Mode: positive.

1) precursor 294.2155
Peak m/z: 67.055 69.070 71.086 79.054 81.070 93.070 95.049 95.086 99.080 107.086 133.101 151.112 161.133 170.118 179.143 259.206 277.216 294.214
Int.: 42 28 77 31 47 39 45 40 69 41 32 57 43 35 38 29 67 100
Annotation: Small ions: 170.118 C9H16NO2+, 99.080 C6H11O+, 95.086 C7H11+, 93.070 C7H9+, 81.070 C6H9+, 79.054 C6H7+, 71.086 C5H11+, 69.070 C5H9+, 67.055 C5H7+. Observed at 6.0 min.

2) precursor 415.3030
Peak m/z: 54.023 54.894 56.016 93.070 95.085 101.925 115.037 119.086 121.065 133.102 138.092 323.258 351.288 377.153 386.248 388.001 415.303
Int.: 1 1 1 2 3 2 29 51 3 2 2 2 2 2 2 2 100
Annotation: Small ions: 121.065 C8H9O+, 119.086 C9H11+. Candidate ion formulas, none certain: C21H44NaO6+ 0.29. Observed at 6.4 min.

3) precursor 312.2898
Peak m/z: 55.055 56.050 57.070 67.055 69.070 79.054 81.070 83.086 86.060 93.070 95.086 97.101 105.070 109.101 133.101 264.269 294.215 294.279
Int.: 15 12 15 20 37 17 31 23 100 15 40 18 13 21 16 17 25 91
ion: [C4H7+] [C3H6N+] [C4H9+] [C5H7+] [C5H9+] [C6H7+] [C6H9+] [C6H11+] [C4H8NO+] [C7H9+] [C7H11+] [C7H13+] [C8H9+] [C8H13+] [C10H13+] [C18H34N+] - [C19H36NO+]
Annotation: Tentatively the lipid SPB 19:2;O2 (C19H37NO2, [M+H]+). Estimated probability 0.88. Observed at 5.9 min.

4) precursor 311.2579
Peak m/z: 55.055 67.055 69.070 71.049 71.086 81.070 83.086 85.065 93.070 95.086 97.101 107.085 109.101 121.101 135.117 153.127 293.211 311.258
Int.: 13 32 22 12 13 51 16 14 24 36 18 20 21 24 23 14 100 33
ion: [C4H7+] [C5H7+] [C5H9+] [C4H7O+] [C5H11+] [C6H9+] [C6H11+] [C5H9O+] [C7H9+] [C7H11+] [C7H13+] [C8H11+] [C8H13+] - [C10H15+] [C10H17O+] - [C19H35O3+ (precursor)]
Annotation: Composition C19H35O3+; not identified further. Estimated probability 1.00. Observed at 6.1 min.

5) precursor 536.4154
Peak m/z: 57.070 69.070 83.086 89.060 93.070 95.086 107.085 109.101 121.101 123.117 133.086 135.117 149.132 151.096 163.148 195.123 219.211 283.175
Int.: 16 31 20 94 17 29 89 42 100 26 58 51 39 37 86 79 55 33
ion: [C4H9+] [C5H9+] [C6H11+] - [C7H9+] [C7H11+] [C8H11+] [C8H13+] - [C9H15+] - [C10H15+] [C11H17+] [C6H15O4+] [C12H19+] [C8H19O5+] [C16H27+] [C12H27O7+]
Annotation: Ion C28H58NO8+, likely [M+NH4]+ of C28H54O8; structure open. Estimated probability 0.76. Observed at 6.2 min.

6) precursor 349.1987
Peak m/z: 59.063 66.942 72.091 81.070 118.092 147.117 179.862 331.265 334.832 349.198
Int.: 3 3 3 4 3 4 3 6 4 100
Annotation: Tentative composition C18H30NaO5+. Another ion of the same compound would help confirm this. Observed at 6.0 min.

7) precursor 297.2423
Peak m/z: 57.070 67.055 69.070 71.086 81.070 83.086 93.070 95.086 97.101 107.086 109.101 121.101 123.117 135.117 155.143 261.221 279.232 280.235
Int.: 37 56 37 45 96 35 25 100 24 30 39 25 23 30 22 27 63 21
ion: [C4H9+] [C5H7+] [C5H9+] [C5H11+] [C6H9+] [C6H11+] [C7H9+] [C7H11+] [C7H13+] [C8H11+] [C8H13+] - [C9H15+] [C10H15+] [C10H19O+] [C18H29O+] [C18H31O2+] -
Annotation: Tentatively the lipid FA 18:1;O2 (C18H34O4, [M+H-H2O]+). Estimated probability 0.54. Observed at 6.2 min.

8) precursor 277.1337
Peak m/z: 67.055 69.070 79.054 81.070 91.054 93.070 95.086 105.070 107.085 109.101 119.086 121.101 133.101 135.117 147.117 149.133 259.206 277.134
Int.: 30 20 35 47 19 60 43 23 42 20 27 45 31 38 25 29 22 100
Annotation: Candidate ion formulas, none certain: C18H17N2O+ 0.72. The first would be C18H16N2O as [M+H]+. If C18H17N2O+: peaks explained: 133.101 C10H13+, 119.086 C9H11+, 107.085 C8H11+, 105.070 C8H9+, 95.086 C7H11+, 93.070 C7H9+, 91.054 C7H7+, 81.070 C6H9+, 79.054 C6H7+, 69.070 C5H9+, 67.055 C5H7+. Observed at 5.9 min.

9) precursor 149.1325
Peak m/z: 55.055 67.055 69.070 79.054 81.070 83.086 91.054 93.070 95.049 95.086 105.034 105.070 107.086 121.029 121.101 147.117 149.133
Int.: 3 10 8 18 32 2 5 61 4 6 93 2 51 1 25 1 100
ion: - [C5H7+] [C5H9+] [C6H7+] [C6H9+] - [C7H7+] [C7H9+] - [C7H11+] - - [C8H11+] - - - [C11H17+ (precursor)]
Annotation: Composition C11H17+; not identified further. Possibly formed in the source. Estimated probability 1.00. Observed at 6.3 min.

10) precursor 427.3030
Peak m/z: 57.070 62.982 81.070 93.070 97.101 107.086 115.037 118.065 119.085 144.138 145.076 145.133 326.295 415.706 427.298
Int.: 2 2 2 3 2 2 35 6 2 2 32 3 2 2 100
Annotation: Small ions: 145.133 C7H17N2O+, 145.076 C9H9N2+, 118.065 C8H8N+, 97.101 C7H13+, 93.070 C7H9+, 81.070 C6H9+. Candidate ion formulas, none certain: C20H39N6O4+ 0.27. Observed at 6.3 min.

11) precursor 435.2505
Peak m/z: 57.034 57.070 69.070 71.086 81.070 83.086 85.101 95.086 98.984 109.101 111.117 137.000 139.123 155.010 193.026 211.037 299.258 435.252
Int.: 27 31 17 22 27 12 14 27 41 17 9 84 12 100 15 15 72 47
ion: [C3H5O+] [C4H9+] [C5H9+] [C5H11+] [C6H9+] [C6H11+] [C6H13+] [C7H11+] [H4O4P+] [C8H13+] [C8H15+] [C3H6O4P+] - [C3H8O5P+] [C6H10O5P+] [C6H12O6P+] [C18H35O3+] [C21H40O7P+ (precursor)]
Annotation: Tentatively the lipid LPG 15:0 (C21H43O9P, [M+H-2H2O]+). Estimated probability 0.64. Observed at 5.9 min.

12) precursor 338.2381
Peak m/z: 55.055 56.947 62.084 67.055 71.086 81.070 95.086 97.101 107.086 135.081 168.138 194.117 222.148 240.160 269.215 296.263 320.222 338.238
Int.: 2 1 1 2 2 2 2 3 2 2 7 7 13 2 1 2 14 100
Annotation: Tentative composition C18H34NaO4+. What was isolated is the M+1 isotope of that ion. Observed at 6.0 min.

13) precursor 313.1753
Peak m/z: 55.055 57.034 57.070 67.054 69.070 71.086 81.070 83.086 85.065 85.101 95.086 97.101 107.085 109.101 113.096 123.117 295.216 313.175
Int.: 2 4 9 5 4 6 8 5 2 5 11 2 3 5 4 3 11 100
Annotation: Small ions: 123.117 C9H15+, 113.096 C7H13O+, 109.101 C8H13+, 107.085 C8H11+, 97.101 C7H13+, 95.086 C7H11+, 85.101 C6H13+, 85.065 C5H9O+, 83.086 C6H11+, 81.070 C6H9+, 71.086 C5H11+, 69.070 C5H9+, 67.054 C5H7+, 57.070 C4H9+, 57.034 C3H5O+, 55.055 C4H7+. Observed at 6.1 min.

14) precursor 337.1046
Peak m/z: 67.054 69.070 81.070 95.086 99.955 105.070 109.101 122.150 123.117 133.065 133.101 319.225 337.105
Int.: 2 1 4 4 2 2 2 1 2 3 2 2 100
ion: [C5H7+] [C5H9+] [C6H9+] [C7H11+] - [C8H9+] [C8H13+] - - [C9H9O+] [C10H13+] - [C18H18NaO5+ (precursor)]
Annotation: Ion C18H18NaO5+, likely [M+Na]+ of C18H18O5; structure open. Estimated probability 0.71. Observed at 6.3 min.

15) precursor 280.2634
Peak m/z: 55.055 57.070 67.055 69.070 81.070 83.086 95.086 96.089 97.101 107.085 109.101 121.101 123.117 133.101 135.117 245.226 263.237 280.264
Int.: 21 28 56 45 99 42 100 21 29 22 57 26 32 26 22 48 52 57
ion: [C4H7+] [C4H9+] [C5H7+] [C5H9+] [C6H9+] [C6H11+] [C7H11+] - [C7H13+] [C8H11+] [C8H13+] - [C9H15+] [C10H13+] [C10H15+] [C18H29+] [C18H31O+] [C18H34NO+ (precursor)]
Annotation: Tentatively the lipid FA 18:2 amide (C18H33NO, [M+H]+). Estimated probability 0.66. Observed at 5.9 min.

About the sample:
Source given for the study: environmental samples
MS platform: Q Exactive
Study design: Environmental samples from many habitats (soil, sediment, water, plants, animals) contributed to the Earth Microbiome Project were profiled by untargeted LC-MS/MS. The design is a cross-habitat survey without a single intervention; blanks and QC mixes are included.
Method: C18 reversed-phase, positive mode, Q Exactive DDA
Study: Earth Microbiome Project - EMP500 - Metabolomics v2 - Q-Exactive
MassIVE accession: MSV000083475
